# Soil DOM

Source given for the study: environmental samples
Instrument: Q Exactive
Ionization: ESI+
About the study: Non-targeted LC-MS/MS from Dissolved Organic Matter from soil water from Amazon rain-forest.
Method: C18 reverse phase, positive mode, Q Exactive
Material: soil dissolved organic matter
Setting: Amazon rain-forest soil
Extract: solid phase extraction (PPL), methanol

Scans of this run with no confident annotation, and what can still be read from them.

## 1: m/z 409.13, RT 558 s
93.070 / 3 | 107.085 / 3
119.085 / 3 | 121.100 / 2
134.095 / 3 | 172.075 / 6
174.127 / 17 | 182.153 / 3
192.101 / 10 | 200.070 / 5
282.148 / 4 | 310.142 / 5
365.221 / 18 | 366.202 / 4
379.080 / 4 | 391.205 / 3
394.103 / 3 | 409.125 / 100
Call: Low-mass fragments fit 174.127 C12H16N+, 134.095 C9H12N+, 121.100 C9H13+, 119.085 C9H11+, 107.085 C8H11+, 93.070 C7H9+.

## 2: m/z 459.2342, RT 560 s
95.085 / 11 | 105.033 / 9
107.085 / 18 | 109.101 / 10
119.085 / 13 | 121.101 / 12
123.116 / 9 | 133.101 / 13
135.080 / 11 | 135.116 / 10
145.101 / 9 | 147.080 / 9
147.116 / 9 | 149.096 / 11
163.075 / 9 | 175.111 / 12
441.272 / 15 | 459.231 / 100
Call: Low-mass fragments fit 149.096 C10H13O+, 147.116 C11H15+, 145.101 C11H13+, 135.116 C10H15+, 135.080 C9H11O+, 133.101 C10H13+, 123.116 C9H15+, 121.101 C9H13+, 119.085 C9H11+, 109.101 C8H13+, 107.085 C8H11+, 95.085 C7H11+.

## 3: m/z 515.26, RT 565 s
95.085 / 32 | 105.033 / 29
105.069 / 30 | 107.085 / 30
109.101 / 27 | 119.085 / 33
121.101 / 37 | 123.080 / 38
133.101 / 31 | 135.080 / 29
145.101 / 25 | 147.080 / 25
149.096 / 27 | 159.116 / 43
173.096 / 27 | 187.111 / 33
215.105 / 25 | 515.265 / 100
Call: Low-mass fragments fit 159.116 C12H15+, 149.096 C10H13O+, 145.101 C11H13+, 135.080 C9H11O+, 133.101 C10H13+, 123.080 C8H11O+, 121.101 C9H13+, 119.085 C9H11+, 109.101 C8H13+, 107.085 C8H11+, 105.069 C8H9+, 95.085 C7H11+.

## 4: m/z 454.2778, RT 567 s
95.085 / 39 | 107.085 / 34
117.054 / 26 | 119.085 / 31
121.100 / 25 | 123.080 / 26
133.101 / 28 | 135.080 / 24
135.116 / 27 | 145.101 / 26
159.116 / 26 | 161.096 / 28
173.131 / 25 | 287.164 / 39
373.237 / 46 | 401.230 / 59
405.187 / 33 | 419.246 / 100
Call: Low-mass fragments fit 173.131 C13H17+, 159.116 C12H15+, 145.101 C11H13+, 135.116 C10H15+, 133.101 C10H13+, 123.080 C8H11O+, 121.100 C9H13+, 119.085 C9H11+, 117.054 C5H9O3+, 107.085 C8H11+, 95.085 C7H11+.

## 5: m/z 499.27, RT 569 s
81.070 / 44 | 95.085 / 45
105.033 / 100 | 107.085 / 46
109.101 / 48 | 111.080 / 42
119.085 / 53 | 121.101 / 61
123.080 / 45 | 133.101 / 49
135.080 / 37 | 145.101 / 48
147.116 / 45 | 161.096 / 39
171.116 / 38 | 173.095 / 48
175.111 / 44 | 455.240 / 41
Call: Low-mass fragments fit 171.116 C13H15+, 147.116 C11H15+, 145.101 C11H13+, 135.080 C9H11O+, 133.101 C10H13+, 123.080 C8H11O+, 121.101 C9H13+, 119.085 C9H11+, 111.080 C7H11O+, 109.101 C8H13+, 107.085 C8H11+, 95.085 C7H11+, 81.070 C6H9+.

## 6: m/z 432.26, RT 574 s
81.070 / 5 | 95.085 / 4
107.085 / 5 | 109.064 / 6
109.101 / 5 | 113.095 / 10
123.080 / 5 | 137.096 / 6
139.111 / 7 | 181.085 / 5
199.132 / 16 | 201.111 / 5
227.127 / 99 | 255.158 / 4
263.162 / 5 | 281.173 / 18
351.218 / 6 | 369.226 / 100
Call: Low-mass fragments fit 137.096 C9H13O+, 113.095 C7H13O+, 109.101 C8H13+, 109.064 C7H9O+, 107.085 C8H11+.

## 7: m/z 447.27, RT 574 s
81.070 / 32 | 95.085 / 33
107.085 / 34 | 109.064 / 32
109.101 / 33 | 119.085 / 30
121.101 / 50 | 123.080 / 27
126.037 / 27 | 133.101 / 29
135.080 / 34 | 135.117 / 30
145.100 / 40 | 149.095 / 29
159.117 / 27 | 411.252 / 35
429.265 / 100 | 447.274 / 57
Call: Low-mass fragments fit 159.117 C12H15+, 149.095 C10H13O+, 145.100 C11H13+, 135.117 C10H15+, 135.080 C9H11O+, 133.101 C10H13+, 123.080 C8H11O+, 121.101 C9H13+, 119.085 C9H11+, 109.101 C8H13+, 109.064 C7H9O+, 107.085 C8H11+, 95.085 C7H11+, 81.070 C6H9+.

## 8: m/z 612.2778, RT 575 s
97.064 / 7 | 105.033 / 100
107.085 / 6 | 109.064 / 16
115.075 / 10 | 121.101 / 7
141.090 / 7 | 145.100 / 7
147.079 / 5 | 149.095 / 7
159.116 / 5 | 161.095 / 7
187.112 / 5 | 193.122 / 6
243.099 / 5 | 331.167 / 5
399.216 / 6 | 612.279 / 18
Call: Low-mass fragments fit 159.116 C12H15+, 145.100 C11H13+, 141.090 C8H13O2+, 121.101 C9H13+, 115.075 C6H11O2+, 109.064 C7H9O+, 107.085 C8H11+.

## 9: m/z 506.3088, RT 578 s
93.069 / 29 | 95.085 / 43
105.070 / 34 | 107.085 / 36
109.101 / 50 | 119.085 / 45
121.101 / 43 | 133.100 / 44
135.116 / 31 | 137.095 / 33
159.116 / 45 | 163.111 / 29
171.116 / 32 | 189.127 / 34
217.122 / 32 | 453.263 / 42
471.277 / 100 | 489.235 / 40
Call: Low-mass fragments fit 171.116 C13H15+, 163.111 C11H15O+, 159.116 C12H15+, 137.095 C9H13O+, 135.116 C10H15+, 133.100 C10H13+, 121.101 C9H13+, 119.085 C9H11+, 109.101 C8H13+, 107.085 C8H11+, 105.070 C8H9+, 95.085 C7H11+, 93.069 C7H9+.

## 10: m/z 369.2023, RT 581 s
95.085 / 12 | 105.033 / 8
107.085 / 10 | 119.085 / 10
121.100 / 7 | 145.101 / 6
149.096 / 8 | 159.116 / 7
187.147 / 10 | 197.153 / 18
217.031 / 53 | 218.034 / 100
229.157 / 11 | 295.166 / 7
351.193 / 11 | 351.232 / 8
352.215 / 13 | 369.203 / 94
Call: Low-mass fragments fit 159.116 C12H15+, 149.096 C10H13O+, 145.101 C11H13+, 121.100 C9H13+, 119.085 C9H11+, 107.085 C8H11+, 95.085 C7H11+.

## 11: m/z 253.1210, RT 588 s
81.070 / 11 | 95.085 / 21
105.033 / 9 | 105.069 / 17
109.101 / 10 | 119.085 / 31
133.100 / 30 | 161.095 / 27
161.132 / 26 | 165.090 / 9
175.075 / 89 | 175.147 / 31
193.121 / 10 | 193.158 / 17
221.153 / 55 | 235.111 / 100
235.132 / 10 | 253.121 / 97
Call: Low-mass fragments fit 161.132 C12H17+, 133.100 C10H13+, 119.085 C9H11+, 109.101 C8H13+, 105.069 C8H9+, 95.085 C7H11+, 81.070 C6H9+.

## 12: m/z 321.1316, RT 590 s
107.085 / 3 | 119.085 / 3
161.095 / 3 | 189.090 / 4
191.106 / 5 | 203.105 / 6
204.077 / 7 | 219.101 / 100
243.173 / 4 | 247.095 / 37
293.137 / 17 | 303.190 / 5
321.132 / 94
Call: Unassigned.

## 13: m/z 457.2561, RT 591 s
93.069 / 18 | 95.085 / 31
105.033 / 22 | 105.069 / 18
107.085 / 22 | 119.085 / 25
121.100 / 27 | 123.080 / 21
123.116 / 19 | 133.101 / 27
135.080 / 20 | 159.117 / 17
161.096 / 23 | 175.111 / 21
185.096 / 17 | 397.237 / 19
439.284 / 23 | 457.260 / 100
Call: Low-mass fragments fit 159.117 C12H15+, 135.080 C9H11O+, 133.101 C10H13+, 123.116 C9H15+, 123.080 C8H11O+, 121.100 C9H13+, 119.085 C9H11+, 107.085 C8H11+, 105.069 C8H9+, 95.085 C7H11+, 93.069 C7H9+.

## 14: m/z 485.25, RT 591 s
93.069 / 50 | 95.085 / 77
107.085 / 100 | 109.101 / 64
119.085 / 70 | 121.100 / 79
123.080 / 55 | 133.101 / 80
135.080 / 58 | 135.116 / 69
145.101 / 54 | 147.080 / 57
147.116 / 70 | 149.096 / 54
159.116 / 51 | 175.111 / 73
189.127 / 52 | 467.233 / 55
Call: Low-mass fragments fit 159.116 C12H15+, 149.096 C10H13O+, 147.116 C11H15+, 145.101 C11H13+, 135.116 C10H15+, 135.080 C9H11O+, 133.101 C10H13+, 123.080 C8H11O+, 121.100 C9H13+, 119.085 C9H11+, 109.101 C8H13+, 107.085 C8H11+, 95.085 C7H11+, 93.069 C7H9+.

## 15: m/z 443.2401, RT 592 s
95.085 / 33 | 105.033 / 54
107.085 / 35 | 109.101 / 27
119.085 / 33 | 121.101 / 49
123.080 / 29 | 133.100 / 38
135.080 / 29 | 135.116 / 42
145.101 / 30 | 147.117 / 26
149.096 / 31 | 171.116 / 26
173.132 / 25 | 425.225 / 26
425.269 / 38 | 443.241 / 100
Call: Low-mass fragments fit 173.132 C13H17+, 171.116 C13H15+, 149.096 C10H13O+, 147.117 C11H15+, 145.101 C11H13+, 135.116 C10H15+, 135.080 C9H11O+, 133.100 C10H13+, 121.101 C9H13+, 119.085 C9H11+, 109.101 C8H13+, 107.085 C8H11+, 95.085 C7H11+.

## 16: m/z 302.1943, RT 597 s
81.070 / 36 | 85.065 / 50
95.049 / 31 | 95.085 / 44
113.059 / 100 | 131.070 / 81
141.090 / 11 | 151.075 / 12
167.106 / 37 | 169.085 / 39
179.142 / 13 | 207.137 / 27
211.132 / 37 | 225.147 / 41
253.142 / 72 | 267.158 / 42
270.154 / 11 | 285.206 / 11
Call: Low-mass fragments fit 141.090 C8H13O2+, 131.070 C6H11O3+, 113.059 C6H9O2+, 95.085 C7H11+, 95.049 C6H7O+, 85.065 C5H9O+, 81.070 C6H9+.

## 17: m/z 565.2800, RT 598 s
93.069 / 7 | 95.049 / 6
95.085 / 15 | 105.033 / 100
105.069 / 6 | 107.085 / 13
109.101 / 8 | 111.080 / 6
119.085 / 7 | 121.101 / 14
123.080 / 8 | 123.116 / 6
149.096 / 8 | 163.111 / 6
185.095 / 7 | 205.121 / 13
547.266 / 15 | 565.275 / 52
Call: Low-mass fragments fit 163.111 C11H15O+, 149.096 C10H13O+, 123.116 C9H15+, 123.080 C8H11O+, 121.101 C9H13+, 119.085 C9H11+, 109.101 C8H13+, 107.085 C8H11+, 105.069 C8H9+, 95.085 C7H11+, 95.049 C6H7O+, 93.069 C7H9+.

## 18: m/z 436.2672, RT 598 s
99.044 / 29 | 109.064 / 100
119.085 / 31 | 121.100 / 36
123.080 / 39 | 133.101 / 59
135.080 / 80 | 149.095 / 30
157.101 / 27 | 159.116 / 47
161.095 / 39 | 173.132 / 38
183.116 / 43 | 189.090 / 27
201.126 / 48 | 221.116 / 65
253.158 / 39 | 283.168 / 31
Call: Low-mass fragments fit 173.132 C13H17+, 159.116 C12H15+, 157.101 C12H13+, 149.095 C10H13O+, 135.080 C9H11O+, 133.101 C10H13+, 121.100 C9H13+, 119.085 C9H11+, 109.064 C7H9O+, 99.044 C5H7O2+.

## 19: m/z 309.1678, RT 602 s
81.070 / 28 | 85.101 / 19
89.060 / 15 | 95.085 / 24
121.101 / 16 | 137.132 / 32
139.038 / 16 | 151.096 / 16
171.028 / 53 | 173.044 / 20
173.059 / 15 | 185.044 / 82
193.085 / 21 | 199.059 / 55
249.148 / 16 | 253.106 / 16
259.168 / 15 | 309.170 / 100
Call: Low-mass fragments fit 171.028 C7H7O5+, 139.038 C7H7O3+, 137.132 C10H17+, 121.101 C9H13+, 95.085 C7H11+, 89.060 C4H9O2+, 85.101 C6H13+, 81.070 C6H9+.

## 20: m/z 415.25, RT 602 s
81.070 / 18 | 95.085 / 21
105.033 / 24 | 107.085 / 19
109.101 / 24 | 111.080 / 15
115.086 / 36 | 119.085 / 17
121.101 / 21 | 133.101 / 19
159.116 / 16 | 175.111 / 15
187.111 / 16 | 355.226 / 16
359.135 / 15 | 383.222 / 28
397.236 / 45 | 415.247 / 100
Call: Low-mass fragments fit 159.116 C12H15+, 133.101 C10H13+, 121.101 C9H13+, 119.085 C9H11+, 115.086 C5H11N2O+, 109.101 C8H13+, 107.085 C8H11+, 95.085 C7H11+, 81.070 C6H9+.

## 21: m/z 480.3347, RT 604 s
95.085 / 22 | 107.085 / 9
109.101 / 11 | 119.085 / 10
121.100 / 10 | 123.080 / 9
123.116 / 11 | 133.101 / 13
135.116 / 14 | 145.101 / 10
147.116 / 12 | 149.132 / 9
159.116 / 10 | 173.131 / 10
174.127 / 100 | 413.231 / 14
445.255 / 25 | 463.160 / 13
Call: Low-mass fragments fit 174.127 C12H16N+, 173.131 C13H17+, 159.116 C12H15+, 149.132 C11H17+, 147.116 C11H15+, 145.101 C11H13+, 135.116 C10H15+, 133.101 C10H13+, 123.116 C9H15+, 123.080 C8H11O+, 121.100 C9H13+, 119.085 C9H11+, 109.101 C8H13+, 107.085 C8H11+, 95.085 C7H11+.

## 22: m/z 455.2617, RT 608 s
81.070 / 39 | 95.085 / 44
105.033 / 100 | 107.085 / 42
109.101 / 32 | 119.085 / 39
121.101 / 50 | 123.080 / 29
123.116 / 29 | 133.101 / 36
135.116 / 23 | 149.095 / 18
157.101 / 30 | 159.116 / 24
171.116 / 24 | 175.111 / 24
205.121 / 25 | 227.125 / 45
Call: Low-mass fragments fit 171.116 C13H15+, 159.116 C12H15+, 157.101 C12H13+, 135.116 C10H15+, 133.101 C10H13+, 123.116 C9H15+, 121.101 C9H13+, 119.085 C9H11+, 109.101 C8H13+, 107.085 C8H11+, 95.085 C7H11+, 81.070 C6H9+.

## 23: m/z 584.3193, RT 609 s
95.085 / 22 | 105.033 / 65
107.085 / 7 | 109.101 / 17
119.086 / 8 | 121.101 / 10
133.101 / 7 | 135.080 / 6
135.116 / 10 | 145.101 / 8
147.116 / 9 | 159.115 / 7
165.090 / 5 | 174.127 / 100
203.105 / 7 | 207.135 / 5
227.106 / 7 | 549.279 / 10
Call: Low-mass fragments fit 174.127 C12H16N+, 147.116 C11H15+, 145.101 C11H13+, 135.116 C10H15+, 135.080 C9H11O+, 133.101 C10H13+, 121.101 C9H13+, 119.086 C9H11+, 109.101 C8H13+, 107.085 C8H11+, 95.085 C7H11+.

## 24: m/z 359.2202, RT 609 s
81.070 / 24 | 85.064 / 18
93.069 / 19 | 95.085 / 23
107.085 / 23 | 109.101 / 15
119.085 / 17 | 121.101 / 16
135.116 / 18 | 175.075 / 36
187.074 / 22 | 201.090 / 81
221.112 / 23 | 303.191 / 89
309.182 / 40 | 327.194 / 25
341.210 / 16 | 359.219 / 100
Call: Low-mass fragments fit 135.116 C10H15+, 121.101 C9H13+, 119.085 C9H11+, 109.101 C8H13+, 107.085 C8H11+, 95.085 C7H11+, 93.069 C7H9+, 85.064 C5H9O+, 81.070 C6H9+.

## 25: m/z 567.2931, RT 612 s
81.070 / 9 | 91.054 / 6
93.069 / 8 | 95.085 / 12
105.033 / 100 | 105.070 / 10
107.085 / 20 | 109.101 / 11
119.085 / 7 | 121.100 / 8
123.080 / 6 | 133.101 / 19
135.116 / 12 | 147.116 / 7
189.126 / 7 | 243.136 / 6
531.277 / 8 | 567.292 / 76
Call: Low-mass fragments fit 147.116 C11H15+, 135.116 C10H15+, 133.101 C10H13+, 123.080 C8H11O+, 121.100 C9H13+, 119.085 C9H11+, 109.101 C8H13+, 107.085 C8H11+, 105.070 C8H9+, 95.085 C7H11+, 93.069 C7H9+, 91.054 C7H7+, 81.070 C6H9+.
